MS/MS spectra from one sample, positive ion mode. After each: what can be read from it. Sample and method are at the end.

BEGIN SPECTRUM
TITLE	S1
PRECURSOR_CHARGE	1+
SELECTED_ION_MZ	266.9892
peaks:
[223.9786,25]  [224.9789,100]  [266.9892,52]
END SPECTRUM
Likely inorganic or metal-containing ion. Confidence 0.80. RT = 67.8 min

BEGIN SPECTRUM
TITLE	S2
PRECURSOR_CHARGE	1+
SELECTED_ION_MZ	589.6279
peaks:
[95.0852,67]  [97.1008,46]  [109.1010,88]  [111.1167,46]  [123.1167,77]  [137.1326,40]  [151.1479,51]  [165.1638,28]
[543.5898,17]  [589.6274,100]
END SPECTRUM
Best ion formula, uncertain: C41H81O+. Confidence 0.52. RT = 69.3 min.
Peak formulas, by exact mass: m/z 95.0852 C7H11+; m/z 97.1008 C7H13+; m/z 109.1010 C8H13+; m/z 111.1167 C8H15+; m/z 123.1167 C9H15+; m/z 137.1326 C10H17+; m/z 151.1479 C11H19+; m/z 165.1638 C12H21+; m/z 589.6274 C41H81O+ precursor

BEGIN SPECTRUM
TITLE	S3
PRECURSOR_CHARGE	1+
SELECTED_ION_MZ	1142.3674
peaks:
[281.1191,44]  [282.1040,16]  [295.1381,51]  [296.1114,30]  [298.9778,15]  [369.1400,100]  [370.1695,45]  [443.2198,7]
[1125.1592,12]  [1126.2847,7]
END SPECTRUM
Likely siloxane background ion. This scan alone may not settle the call. Confidence 0.93. RT = 69.5 min

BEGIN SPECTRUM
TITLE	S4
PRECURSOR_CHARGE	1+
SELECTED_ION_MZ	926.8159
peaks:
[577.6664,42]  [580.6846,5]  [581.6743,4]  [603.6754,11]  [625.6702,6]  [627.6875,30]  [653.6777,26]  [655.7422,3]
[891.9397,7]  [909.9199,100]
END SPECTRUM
Best ion formula, uncertain: C59H108NO6+. This scan alone may not settle the call. RT = 71.1 min

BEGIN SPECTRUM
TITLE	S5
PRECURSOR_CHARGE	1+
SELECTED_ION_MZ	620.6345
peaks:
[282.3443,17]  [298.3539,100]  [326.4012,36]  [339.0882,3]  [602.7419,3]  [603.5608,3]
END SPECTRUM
Composition C41H82NO2+; not identified further. This scan alone may not settle the call. Some main peaks are unassigned, so the spectrum may be mixed. RT = 70.9 min

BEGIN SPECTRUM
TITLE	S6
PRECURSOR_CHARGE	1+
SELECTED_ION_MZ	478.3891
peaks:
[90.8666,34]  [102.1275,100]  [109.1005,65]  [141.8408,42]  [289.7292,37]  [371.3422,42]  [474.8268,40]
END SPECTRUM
Best ion formula, uncertain: C29H52NO4+. RT = 69.3 min

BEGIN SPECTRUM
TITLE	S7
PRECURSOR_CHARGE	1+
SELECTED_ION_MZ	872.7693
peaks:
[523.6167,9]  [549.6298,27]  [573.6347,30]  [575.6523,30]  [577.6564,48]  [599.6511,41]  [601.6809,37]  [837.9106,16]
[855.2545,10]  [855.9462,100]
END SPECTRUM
Best ion formula, uncertain: C55H102NO6+. RT = 70.3 min

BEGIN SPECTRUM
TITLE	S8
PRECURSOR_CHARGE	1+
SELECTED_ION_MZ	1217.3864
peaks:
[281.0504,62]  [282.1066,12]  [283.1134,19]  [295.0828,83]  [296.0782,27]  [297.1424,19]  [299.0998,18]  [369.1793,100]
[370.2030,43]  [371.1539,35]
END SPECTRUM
Likely siloxane background ion. This scan alone may not settle the call. Confidence 0.93. RT = 70.0 min

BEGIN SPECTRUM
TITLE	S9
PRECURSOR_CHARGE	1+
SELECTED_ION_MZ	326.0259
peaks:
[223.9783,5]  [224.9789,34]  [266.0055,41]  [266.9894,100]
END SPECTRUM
Mass differences fit C2H4O2 to 266.0055. Ranked ion formulas (unconfirmed): C14H7F3NO5+ 0.16. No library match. RT = 68.0 min

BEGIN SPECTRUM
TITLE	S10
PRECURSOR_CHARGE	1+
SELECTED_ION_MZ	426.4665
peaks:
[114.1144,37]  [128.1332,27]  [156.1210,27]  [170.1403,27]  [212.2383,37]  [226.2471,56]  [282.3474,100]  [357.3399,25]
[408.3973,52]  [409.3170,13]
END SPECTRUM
Composition C28H60NO+; not identified further. This scan alone may not settle the call. Some main peaks are unassigned, so the spectrum may be mixed. RT = 68.3 min

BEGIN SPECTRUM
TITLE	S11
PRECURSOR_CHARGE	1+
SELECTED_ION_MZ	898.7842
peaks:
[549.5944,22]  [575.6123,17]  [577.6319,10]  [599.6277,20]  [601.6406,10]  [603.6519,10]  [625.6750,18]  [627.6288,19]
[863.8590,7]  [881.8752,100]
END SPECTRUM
Best ion formula, uncertain: C57H104NO6+. Some main peaks are unassigned, so the spectrum may be mixed. RT = 70.4 min

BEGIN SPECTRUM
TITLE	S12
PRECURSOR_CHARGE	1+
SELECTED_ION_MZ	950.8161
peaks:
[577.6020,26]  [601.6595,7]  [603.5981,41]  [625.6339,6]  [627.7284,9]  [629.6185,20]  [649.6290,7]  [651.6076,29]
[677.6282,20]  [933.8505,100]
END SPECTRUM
Best ion formula, uncertain: C61H108NO6+. RT = 70.8 min

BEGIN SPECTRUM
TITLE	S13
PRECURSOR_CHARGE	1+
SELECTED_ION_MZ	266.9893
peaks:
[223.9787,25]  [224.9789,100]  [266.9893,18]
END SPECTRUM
Likely inorganic or metal-containing ion. Confidence 0.80. RT = 69.2 min

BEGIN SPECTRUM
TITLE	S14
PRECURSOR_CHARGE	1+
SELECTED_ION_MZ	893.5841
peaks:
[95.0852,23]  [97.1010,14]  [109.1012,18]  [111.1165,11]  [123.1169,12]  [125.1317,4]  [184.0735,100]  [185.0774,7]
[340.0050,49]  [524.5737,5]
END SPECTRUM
Fragments with one fitting formula: 123.1169 C9H15+, 111.1165 C8H15+, 109.1012 C8H13+, 97.1010 C7H13+, 95.0852 C7H11+. Formula: undetermined. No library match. RT = 70.7 min

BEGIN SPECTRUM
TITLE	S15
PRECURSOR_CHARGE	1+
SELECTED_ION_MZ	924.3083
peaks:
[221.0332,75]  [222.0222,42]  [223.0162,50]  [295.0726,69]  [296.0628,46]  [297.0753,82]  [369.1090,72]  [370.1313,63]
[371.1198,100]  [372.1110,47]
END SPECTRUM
Likely siloxane background ion. This scan alone may not settle the call. Confidence 0.93. RT = 67.4 min

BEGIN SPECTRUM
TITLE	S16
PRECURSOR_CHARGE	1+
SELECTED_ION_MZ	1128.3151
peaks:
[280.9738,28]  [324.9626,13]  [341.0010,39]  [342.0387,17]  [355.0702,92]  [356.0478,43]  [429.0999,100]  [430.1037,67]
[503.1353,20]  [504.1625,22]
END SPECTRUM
Likely siloxane background ion. This scan alone may not settle the call. Confidence 0.93. RT = 69.0 min

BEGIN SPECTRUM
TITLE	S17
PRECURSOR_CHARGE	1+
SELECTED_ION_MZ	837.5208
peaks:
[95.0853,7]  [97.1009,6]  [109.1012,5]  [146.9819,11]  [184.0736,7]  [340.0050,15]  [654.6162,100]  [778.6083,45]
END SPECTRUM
Fragments with one fitting formula: 97.1009 C7H13+, 95.0853 C7H11+. Formula: undetermined. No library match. RT = 68.6 min

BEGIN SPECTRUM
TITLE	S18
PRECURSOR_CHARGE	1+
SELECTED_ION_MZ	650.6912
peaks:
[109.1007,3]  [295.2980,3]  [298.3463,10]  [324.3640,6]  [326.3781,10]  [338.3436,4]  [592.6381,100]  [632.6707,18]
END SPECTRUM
Likely inorganic or metal-containing ion. This scan alone may not settle the call. Confidence 0.78. RT = 68.5 min

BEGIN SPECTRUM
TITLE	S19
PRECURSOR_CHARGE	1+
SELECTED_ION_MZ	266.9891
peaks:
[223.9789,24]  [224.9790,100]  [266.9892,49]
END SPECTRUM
Likely inorganic or metal-containing ion. Confidence 0.80. RT = 70.4 min

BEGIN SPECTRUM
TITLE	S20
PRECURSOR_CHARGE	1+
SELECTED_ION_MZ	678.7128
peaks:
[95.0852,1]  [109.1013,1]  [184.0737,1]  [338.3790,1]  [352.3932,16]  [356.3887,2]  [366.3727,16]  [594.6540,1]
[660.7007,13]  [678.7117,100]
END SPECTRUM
Best ion formula, uncertain: C45H92NO2+. This scan alone may not settle the call. Confidence 0.74. RT = 68.7 min.
Peak formulas, by exact mass: m/z 95.0852 C7H11+; m/z 109.1013 C8H13+; m/z 338.3790 C23H48N+; m/z 352.3932 C24H50N+; m/z 356.3887 C23H50NO+; m/z 366.3727 C24H48NO+; m/z 660.7007 C45H90NO+ (H2O lost); m/z 678.7117 C45H92NO2+ precursor

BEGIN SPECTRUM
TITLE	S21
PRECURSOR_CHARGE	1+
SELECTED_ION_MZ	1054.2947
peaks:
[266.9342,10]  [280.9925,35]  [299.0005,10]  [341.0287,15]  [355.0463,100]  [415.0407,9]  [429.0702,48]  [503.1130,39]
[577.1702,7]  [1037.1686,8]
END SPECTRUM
Likely siloxane background ion. This scan alone may not settle the call. Confidence 0.93. RT = 68.3 min

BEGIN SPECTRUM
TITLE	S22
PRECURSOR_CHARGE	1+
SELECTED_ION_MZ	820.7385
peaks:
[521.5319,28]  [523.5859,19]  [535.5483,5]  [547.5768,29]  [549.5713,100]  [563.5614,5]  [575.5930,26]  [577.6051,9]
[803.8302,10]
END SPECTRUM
Composition C51H98NO6+; not identified further. This scan alone may not settle the call. RT = 69.9 min

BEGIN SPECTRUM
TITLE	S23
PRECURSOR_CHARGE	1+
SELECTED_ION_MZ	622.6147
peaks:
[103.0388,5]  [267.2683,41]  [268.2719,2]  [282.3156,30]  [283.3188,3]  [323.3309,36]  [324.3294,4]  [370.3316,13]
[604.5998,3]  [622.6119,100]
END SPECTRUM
Best ion formula, uncertain: C40H80NO3+. This scan alone may not settle the call. Confidence 0.69. RT = 69.1 min.
Peak formulas, by exact mass: m/z 103.0388 C4H7O3+; m/z 267.2683 C18H35O+; m/z 282.3156 C19H40N+; m/z 323.3309 C22H43O+; m/z 370.3316 C22H44NO3+; m/z 604.5998 C40H78NO2+ (H2O lost); m/z 622.6119 C40H80NO3+ precursor

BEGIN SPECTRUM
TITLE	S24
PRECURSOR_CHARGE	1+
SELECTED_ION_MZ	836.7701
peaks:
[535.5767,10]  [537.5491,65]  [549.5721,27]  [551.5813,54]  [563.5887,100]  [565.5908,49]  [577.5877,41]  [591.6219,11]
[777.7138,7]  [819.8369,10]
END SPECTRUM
Best ion formula, uncertain: C52H102NO6+. RT = 71.0 min

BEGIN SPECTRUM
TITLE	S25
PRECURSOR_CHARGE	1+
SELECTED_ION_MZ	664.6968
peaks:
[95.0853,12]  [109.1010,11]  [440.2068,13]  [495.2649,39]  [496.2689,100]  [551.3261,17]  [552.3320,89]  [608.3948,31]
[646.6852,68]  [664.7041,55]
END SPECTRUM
C44H90NO2+; most likely C44H89NO2 as [M+H]+. No structure assigned. RT = 68.2 min

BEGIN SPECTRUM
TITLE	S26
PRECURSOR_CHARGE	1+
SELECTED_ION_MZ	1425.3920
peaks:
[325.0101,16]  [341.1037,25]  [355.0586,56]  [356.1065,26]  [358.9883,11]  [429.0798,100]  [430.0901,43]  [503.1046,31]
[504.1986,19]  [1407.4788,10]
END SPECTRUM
Likely siloxane background ion. This scan alone may not settle the call. Confidence 0.93. RT = 70.9 min

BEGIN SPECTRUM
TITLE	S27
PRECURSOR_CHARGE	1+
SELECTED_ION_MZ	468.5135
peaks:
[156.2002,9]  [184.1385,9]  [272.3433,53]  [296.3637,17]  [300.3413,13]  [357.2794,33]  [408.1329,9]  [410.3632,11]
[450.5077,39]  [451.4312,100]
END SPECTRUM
Composition C31H66NO+; not identified further. This scan alone may not settle the call. Some main peaks are unassigned, so the spectrum may be mixed. RT = 70.1 min

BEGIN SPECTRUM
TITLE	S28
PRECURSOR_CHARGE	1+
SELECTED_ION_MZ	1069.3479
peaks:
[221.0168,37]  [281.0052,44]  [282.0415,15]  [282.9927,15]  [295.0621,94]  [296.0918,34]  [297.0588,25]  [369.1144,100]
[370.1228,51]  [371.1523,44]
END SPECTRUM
Likely siloxane background ion. This scan alone may not settle the call. Confidence 0.93. RT = 68.9 min

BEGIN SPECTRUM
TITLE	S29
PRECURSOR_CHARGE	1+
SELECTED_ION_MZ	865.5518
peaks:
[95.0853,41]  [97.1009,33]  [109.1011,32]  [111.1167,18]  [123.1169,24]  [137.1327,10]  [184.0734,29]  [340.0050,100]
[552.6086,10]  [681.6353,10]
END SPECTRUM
Fragments with one fitting formula: 137.1327 C10H17+, 123.1169 C9H15+, 111.1167 C8H15+, 109.1011 C8H13+, 97.1009 C7H13+, 95.0853 C7H11+. Formula: undetermined. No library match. RT = 69.7 min

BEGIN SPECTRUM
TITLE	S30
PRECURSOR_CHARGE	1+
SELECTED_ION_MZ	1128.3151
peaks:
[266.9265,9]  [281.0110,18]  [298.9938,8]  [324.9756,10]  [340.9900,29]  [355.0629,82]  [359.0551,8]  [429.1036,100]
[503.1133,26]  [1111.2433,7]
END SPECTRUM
Likely siloxane background ion. This scan alone may not settle the call. Confidence 0.93. RT = 69.0 min

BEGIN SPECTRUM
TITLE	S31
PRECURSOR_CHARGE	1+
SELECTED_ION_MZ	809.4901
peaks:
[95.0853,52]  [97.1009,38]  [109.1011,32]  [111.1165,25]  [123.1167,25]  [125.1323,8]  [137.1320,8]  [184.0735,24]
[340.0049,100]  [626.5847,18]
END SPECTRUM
Fragments with one fitting formula: 137.1320 C10H17+, 125.1323 C9H17+, 123.1167 C9H15+, 111.1165 C8H15+, 109.1011 C8H13+, 97.1009 C7H13+, 95.0853 C7H11+. Formula: undetermined. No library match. RT = 67.4 min

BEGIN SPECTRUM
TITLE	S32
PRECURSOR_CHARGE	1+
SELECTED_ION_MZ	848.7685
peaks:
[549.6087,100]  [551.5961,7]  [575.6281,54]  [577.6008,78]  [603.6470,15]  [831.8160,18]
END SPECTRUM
Composition C53H102NO6+; not identified further. This scan alone may not settle the call. RT = 70.6 min

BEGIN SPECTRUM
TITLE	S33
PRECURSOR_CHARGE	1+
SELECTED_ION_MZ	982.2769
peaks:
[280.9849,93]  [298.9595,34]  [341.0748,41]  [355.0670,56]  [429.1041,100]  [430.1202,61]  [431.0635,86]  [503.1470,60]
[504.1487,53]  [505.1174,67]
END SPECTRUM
Likely siloxane background ion. This scan alone may not settle the call. Confidence 0.93. RT = 67.5 min

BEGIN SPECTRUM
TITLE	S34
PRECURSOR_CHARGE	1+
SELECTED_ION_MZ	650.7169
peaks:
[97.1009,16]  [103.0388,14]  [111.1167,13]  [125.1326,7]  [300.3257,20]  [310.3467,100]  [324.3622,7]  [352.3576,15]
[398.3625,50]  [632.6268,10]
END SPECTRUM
Likely inorganic or metal-containing ion. This scan alone may not settle the call. Confidence 0.74. RT = 70.2 min

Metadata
Sample origin: Homo sapiens
Acquired on: LTQ Orbitrap Velos
Method: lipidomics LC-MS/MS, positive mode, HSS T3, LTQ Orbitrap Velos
Material: primary lung fibroblasts
Treatment: mock infection (no virus)
Time: 0 h
Project: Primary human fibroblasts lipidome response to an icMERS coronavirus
